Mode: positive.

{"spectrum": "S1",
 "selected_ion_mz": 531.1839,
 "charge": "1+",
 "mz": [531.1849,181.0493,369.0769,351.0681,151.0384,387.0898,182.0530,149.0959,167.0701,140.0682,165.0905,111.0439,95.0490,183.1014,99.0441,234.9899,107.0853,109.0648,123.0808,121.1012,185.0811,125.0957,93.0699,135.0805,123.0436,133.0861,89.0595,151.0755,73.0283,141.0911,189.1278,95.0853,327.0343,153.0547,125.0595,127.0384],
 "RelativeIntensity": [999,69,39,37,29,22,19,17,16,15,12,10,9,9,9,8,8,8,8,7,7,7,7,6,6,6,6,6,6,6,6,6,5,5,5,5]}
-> C25H32NaO11+; most likely C25H32O11 as [M+Na]+. No structure assigned. Retention 3.7 min.
Peaks:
  73.0283 = C3H5O2+
  89.0595 = C4H9O2+
  93.0699 = C7H9+
  95.0490 = C6H7O+
  95.0853 = C7H11+
  99.0441 = C5H7O2+
  107.0853 = C8H11+
  109.0648 = C7H9O+
  111.0439 = C6H7O2+
  121.1012 = C9H13+
  123.0436 = C7H7O2+
  123.0808 = C8H11O+
  125.0595 = C7H9O2+
  125.0957 = C8H13O+
  127.0384 = C6H7O3+
  133.0861 = C6H13O3+
  135.0805 = C9H11O+
  141.0911 = C8H13O2+
  149.0959 = C10H13O+
  151.0384 = C8H7O3+
  151.0755 = C9H11O2+
  153.0547 = C8H9O3+
  165.0905 = C10H13O2+
  167.0701 = C9H11O3+
  181.0493 = C9H9O4+
  183.1014 = C10H15O3+
  185.0811 = C9H13O4+
  189.1278 = C13H17O+
  327.0343 = C13H11O10+
  351.0681 = C14H16NaO9+
  387.0898 = C14H20NaO11+
  531.1849 = C25H32NaO11+ (precursor)

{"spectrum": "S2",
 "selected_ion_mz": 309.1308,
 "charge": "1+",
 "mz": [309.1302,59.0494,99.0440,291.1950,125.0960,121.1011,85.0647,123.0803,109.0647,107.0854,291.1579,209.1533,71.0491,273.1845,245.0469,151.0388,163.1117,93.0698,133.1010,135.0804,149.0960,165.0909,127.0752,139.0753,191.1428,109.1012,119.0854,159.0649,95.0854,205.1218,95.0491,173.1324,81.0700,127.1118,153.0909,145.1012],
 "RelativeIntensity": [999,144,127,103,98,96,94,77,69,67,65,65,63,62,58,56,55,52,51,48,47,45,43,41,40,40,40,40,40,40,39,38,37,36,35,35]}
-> Tentative composition C14H22NaO6+. Retention 3.7 min.
Peaks:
  59.0494 = C3H7O+
  71.0491 = C4H7O+
  81.0700 = C6H9+
  85.0647 = C5H9O+
  93.0698 = C7H9+
  95.0491 = C6H7O+
  95.0854 = C7H11+
  99.0440 = C5H7O2+
  107.0854 = C8H11+
  109.0647 = C7H9O+
  109.1012 = C8H13+
  119.0854 = C9H11+
  121.1011 = C9H13+
  123.0803 = C8H11O+
  125.0960 = C8H13O+
  127.0752 = C7H11O2+
  127.1118 = C8H15O+
  133.1010 = C10H13+
  135.0804 = C9H11O+
  139.0753 = C8H11O2+
  145.1012 = C11H13+
  149.0960 = C10H13O+
  151.0388 = C8H7O3+
  153.0909 = C9H13O2+
  159.0649 = C7H11O4+
  163.1117 = C11H15O+
  165.0909 = C10H13O2+
  173.1324 = C13H17+
  191.1428 = C13H19O+
  205.1218 = C13H17O2+
  309.1302 = C14H22NaO6+ (precursor)

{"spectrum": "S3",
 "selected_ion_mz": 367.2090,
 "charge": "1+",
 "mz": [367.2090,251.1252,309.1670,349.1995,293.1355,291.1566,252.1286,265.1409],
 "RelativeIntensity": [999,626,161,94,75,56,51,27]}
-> C18H32NaO6+; most likely C18H32O6 as [M+Na]+. No structure assigned. Retention 3.8 min.
Peaks:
  251.1252 = C12H20NaO4+
  265.1409 = C13H22NaO4+
  291.1566 = C15H24NaO4+ (C3H8O2 lost)
  293.1355 = C14H22NaO5+ (C4H10O lost)
  309.1670 = C15H26NaO5+ (C3H6O lost)
  367.2090 = C18H32NaO6+ (precursor)

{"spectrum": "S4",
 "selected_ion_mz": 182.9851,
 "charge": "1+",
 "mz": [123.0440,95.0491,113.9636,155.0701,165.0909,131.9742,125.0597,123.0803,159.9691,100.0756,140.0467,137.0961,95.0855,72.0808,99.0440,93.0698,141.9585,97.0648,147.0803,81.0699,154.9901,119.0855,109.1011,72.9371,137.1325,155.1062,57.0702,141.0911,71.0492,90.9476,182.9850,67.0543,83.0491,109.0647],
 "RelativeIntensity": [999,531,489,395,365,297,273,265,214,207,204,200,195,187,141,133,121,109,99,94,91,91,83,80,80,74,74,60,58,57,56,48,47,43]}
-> Probably not a sample metabolite as such: iron adduct ion, FeC5H7N2O2+. A better scan would help confirm this. Retention 3.8 min.

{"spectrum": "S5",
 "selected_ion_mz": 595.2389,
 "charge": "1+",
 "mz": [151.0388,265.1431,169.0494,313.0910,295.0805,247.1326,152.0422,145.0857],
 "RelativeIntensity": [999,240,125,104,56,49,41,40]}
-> Tentative composition C29H39O13+. Retention 3.8 min.
Peaks:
  145.0857 = C7H13O3+
  151.0388 = C8H7O3+
  169.0494 = C8H9O4+
  247.1326 = C15H19O3+
  265.1431 = C15H21O4+
  295.0805 = C14H15O7+
  313.0910 = C14H17O8+

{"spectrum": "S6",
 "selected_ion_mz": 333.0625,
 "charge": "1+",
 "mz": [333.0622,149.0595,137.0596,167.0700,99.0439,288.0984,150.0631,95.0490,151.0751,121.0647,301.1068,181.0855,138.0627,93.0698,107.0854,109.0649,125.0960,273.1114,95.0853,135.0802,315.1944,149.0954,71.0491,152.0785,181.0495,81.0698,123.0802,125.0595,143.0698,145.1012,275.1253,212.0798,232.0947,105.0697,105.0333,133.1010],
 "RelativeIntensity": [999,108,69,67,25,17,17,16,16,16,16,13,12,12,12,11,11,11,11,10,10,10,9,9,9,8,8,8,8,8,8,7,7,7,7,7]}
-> Likely Sulfadimethoxine, COc1cc(NS(=O)(=O)c2ccc(N)cc2)nc(OC)n1 (C12H14N4O4S, [M+Na]+). Another ion of the same compound would help confirm this. Retention 3.8 min.
Peaks:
  71.0491 = C4H7O+
  81.0698 = C6H9+
  93.0698 = C7H9+
  95.0490 = C6H7O+
  95.0853 = C7H11+
  99.0439 = C5H7O2+
  105.0333 = C7H5O+
  105.0697 = C8H9+
  107.0854 = C8H11+
  109.0649 = C7H9O+
  121.0647 = C8H9O+
  123.0802 = C8H11O+
  125.0595 = C7H9O2+
  125.0960 = C8H13O+
  133.1010 = C10H13+
  135.0802 = C9H11O+
  137.0596 = C8H9O2+
  143.0698 = C7H11O3+
  149.0595 = C9H9O2+
  149.0954 = C10H13O+
  151.0751 = C9H11O2+
  167.0700 = C9H11O3+
  181.0495 = C9H9O4+
  181.0855 = C10H13O3+
  212.0798 = C10H11N3NaO+
  333.0622 = C12H14N4NaO4S+ (precursor)

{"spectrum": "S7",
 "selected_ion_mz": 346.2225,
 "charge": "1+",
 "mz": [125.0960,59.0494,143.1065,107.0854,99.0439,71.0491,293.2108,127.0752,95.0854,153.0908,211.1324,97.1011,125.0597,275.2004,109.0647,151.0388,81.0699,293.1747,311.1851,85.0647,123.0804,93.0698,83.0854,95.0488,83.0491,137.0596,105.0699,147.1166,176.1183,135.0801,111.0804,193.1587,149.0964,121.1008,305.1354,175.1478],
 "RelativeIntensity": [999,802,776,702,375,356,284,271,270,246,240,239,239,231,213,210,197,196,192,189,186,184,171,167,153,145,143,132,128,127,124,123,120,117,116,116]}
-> C17H32NO6+; most likely C17H28O6 as [M+NH4]+. No structure assigned. Retention 3.8 min.
Peaks:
  59.0494 = C3H7O+
  71.0491 = C4H7O+
  81.0699 = C6H9+
  83.0491 = C5H7O+
  83.0854 = C6H11+
  85.0647 = C5H9O+
  93.0698 = C7H9+
  95.0488 = C6H7O+
  95.0854 = C7H11+
  97.1011 = C7H13+
  99.0439 = C5H7O2+
  105.0699 = C8H9+
  107.0854 = C8H11+
  109.0647 = C7H9O+
  111.0804 = C7H11O+
  121.1008 = C9H13+
  123.0804 = C8H11O+
  125.0597 = C7H9O2+
  125.0960 = C8H13O+
  127.0752 = C7H11O2+
  135.0801 = C9H11O+
  137.0596 = C8H9O2+
  143.1065 = C8H15O2+
  147.1166 = C11H15+
  149.0964 = C10H13O+
  151.0388 = C8H7O3+
  153.0908 = C9H13O2+
  175.1478 = C13H19+
  193.1587 = C13H21O+
  211.1324 = C12H19O3+
  293.1747 = C17H25O4+ (2 H2O + NH3 lost)
  311.1851 = C17H27O5+ (H2O + NH3 lost)

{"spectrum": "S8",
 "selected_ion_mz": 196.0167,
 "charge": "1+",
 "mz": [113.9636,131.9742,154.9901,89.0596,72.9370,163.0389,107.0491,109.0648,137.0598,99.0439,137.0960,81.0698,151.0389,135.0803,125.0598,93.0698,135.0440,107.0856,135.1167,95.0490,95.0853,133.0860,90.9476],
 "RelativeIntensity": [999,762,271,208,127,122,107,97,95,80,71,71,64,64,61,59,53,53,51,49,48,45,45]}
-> Probably not a sample metabolite as such: iron adduct ion, FeC6H10N3O+. Retention 3.8 min.

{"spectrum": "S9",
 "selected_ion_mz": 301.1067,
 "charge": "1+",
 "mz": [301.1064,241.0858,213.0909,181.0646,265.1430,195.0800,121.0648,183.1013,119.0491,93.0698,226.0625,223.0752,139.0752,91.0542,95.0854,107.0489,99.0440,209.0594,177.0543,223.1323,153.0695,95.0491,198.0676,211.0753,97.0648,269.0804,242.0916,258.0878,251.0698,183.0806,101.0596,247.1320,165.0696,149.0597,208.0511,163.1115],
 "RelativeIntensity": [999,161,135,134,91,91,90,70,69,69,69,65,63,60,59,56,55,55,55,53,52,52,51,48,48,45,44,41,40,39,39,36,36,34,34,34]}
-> C17H17O5+; most likely C17H16O5 as [M+H]+. No structure assigned. Retention 3.8 min.
Structure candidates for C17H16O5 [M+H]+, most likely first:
  COc1cc(C=Cc2cc(C=O)c(O)c(OC)c2)ccc1O: 0.23
  COc1cc(C=Cc2cc(C=O)cc(OC)c2O)ccc1O (in silico): 0.03
  something else: 0.74
Peaks:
  91.0542 = C7H7+
  93.0698 = C7H9+
  95.0491 = C6H7O+
  95.0854 = C7H11+
  97.0648 = C6H9O+
  99.0440 = C5H7O2+
  101.0596 = C5H9O2+
  107.0489 = C7H7O+
  119.0491 = C8H7O+
  121.0648 = C8H9O+
  139.0752 = C8H11O2+
  149.0597 = C9H9O2+
  153.0695 = C12H9+
  165.0696 = C13H9+
  177.0543 = C10H9O3+
  181.0646 = C13H9O+
  183.0806 = C13H11O+
  195.0800 = C14H11O+
  198.0676 = C13H10O2+•
  208.0511 = C14H8O2+•
  209.0594 = C14H9O2+ (C3H8O3 lost)
  211.0753 = C14H11O2+ (C3H6O3 lost)
  213.0909 = C14H13O2+ (C3H4O3 lost)
  223.0752 = C15H11O2+ (C2H6O3 lost)
  226.0625 = C14H10O3+•
  241.0858 = C15H13O3+ (C2H4O2 lost)
  251.0698 = C16H11O3+ (CH6O2 lost)
  258.0878 = C15H14O4+•
  269.0804 = C16H13O4+ (CH4O lost)
  301.1064 = C17H17O5+ (precursor)

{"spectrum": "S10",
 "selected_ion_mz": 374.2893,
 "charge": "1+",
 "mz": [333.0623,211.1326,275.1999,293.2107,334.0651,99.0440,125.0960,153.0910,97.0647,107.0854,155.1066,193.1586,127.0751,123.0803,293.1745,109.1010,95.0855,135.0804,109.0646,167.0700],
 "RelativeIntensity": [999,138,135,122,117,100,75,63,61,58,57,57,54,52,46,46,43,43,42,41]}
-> Composition C20H40NO5+; not identified further. A better scan would help confirm this. Some main peaks are unassigned, so the spectrum may be mixed. Retention 3.8 min.

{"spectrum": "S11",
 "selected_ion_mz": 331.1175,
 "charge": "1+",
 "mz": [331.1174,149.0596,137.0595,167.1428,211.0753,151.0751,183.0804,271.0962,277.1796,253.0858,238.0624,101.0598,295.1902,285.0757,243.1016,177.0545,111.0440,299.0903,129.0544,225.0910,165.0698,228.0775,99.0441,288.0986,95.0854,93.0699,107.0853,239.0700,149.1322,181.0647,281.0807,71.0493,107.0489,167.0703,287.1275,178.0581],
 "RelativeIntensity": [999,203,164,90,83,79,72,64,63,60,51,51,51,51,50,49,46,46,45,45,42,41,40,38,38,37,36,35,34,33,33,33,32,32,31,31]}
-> C18H19O6+; most likely C18H18O6 as [M+H]+. No structure assigned. Retention 3.8 min.
Structure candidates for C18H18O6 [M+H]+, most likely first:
  COc1cc(C(C=O)=Cc2cc(OC)c(O)c(OC)c2)ccc1O (in silico): 0.08
  Dehydrodiveratraldehyde, COc1cc(C=O)cc(-c2cc(C=O)cc(OC)c2OC)c1OC: 0.03
  something else: 0.89
Peaks:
  71.0493 = C4H7O+
  93.0699 = C7H9+
  95.0854 = C7H11+
  99.0441 = C5H7O2+
  101.0598 = C5H9O2+
  107.0489 = C7H7O+
  107.0853 = C8H11+
  111.0440 = C6H7O2+
  129.0544 = C6H9O3+
  137.0595 = C8H9O2+
  149.0596 = C9H9O2+
  151.0751 = C9H11O2+
  165.0698 = C13H9+
  167.0703 = C9H11O3+
  177.0545 = C10H9O3+
  181.0647 = C13H9O+
  183.0804 = C13H11O+
  211.0753 = C14H11O2+
  225.0910 = C15H13O2+
  228.0775 = C14H12O3+•
  238.0624 = C15H10O3+•
  239.0700 = C15H11O3+ (C3H8O3 lost)
  243.1016 = C15H15O3+ (C3H4O3 lost)
  253.0858 = C16H13O3+ (C2H6O3 lost)
  271.0962 = C16H15O4+ (C2H4O2 lost)
  281.0807 = C17H13O4+ (CH6O2 lost)
  285.0757 = C16H13O5+ (C2H6O lost)
  287.1275 = C17H19O4+ (CO2 lost)
  288.0986 = C16H16O5+•
  299.0903 = C17H15O5+ (CH4O lost)
  331.1174 = C18H19O6+ (precursor)

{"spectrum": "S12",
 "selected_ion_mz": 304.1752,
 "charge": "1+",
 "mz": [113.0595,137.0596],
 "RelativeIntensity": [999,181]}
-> Likely C=C(C)C(=O)OCCOCCOCCOC(=O)C(=C)C (C14H22O6, [M+NH4]+). Retention 3.9 min.
Structure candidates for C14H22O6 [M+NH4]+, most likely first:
  C=C(C)C(=O)OCCOCCOCCOC(=O)C(=C)C: 0.75
  something else: 0.25
Peaks:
  113.0595 = C6H9O2+ (piece *CCOC(=O)C(=C)C)
  137.0596 = C8H9O2+

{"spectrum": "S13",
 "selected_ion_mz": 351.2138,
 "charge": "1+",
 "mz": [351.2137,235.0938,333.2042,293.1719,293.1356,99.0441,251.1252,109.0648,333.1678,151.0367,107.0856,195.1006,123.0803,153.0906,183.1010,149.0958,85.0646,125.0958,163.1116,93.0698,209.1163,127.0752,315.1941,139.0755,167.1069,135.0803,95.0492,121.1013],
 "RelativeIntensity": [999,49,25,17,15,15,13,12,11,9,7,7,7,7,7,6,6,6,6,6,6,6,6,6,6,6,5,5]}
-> Tentative composition C18H32NaO5+. Retention 3.9 min.
Peaks:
  85.0646 = C5H9O+
  93.0698 = C7H9+
  95.0492 = C6H7O+
  99.0441 = C5H7O2+
  107.0856 = C8H11+
  109.0648 = C7H9O+
  121.1013 = C9H13+
  123.0803 = C8H11O+
  125.0958 = C8H13O+
  127.0752 = C7H11O2+
  135.0803 = C9H11O+
  139.0755 = C8H11O2+
  149.0958 = C10H13O+
  151.0367 = C6H8NaO3+
  153.0906 = C9H13O2+
  163.1116 = C11H15O+
  167.1069 = C10H15O2+
  183.1010 = C10H15O3+
  195.1006 = C11H15O3+
  209.1163 = C12H17O3+
  235.0938 = C11H16NaO4+
  251.1252 = C12H20NaO4+
  293.1356 = C14H22NaO5+ (C4H10 lost)
  293.1719 = C15H26NaO4+ (C3H6O lost)
  333.2042 = C18H30NaO4+ (H2O lost)
  351.2137 = C18H32NaO5+ (precursor)

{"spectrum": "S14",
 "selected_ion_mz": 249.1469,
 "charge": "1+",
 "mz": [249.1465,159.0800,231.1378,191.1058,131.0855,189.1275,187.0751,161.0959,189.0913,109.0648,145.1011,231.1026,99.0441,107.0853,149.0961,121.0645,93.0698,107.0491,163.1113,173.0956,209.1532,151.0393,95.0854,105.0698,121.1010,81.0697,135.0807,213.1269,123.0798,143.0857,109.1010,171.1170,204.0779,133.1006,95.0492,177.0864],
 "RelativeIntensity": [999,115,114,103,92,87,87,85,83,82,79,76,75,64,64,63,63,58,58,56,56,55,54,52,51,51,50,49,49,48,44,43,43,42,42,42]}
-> C13H22NaO3+; most likely C13H22O3 as [M+Na]+. No structure assigned. Another ion of the same compound would help confirm this. Retention 3.9 min.
Peaks:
  81.0697 = C6H9+
  93.0698 = C7H9+
  95.0492 = C6H7O+
  95.0854 = C7H11+
  99.0441 = C5H7O2+
  105.0698 = C8H9+
  107.0491 = C7H7O+
  107.0853 = C8H11+
  109.0648 = C7H9O+
  109.1010 = C8H13+
  121.0645 = C8H9O+
  121.1010 = C9H13+
  123.0798 = C8H11O+
  131.0855 = C10H11+
  133.1006 = C10H13+
  135.0807 = C9H11O+
  143.0857 = C11H11+
  145.1011 = C11H13+
  149.0961 = C10H13O+
  161.0959 = C11H13O+ (C2H9NaO2 lost)
  163.1113 = C11H15O+ (C2H7NaO2 lost)
  171.1170 = C13H15+ (H7NaO3 lost)
  189.1275 = C13H17O+ (H5NaO2 lost)
  209.1532 = C13H21O2+ (HNaO lost)
  249.1465 = C13H22NaO3+ (precursor)

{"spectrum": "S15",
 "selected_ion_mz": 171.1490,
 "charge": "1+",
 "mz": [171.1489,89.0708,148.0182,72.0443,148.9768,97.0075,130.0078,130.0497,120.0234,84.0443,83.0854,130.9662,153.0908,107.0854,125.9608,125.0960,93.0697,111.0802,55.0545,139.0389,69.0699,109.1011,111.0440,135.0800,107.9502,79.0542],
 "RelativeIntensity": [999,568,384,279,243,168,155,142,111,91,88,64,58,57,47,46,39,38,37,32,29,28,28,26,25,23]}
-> C9H19N2O+; most likely C9H18N2O as [M+H]+. No structure assigned. Retention 3.9 min.

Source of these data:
Source given for the study: built environment
MS platform: Q Exactive
Setting: research building
Method: C18 positive ESI Q Exactive Plus
Surface location: building_door_handle
Material: metal surface swab
Extract: 50% ethanol
Study: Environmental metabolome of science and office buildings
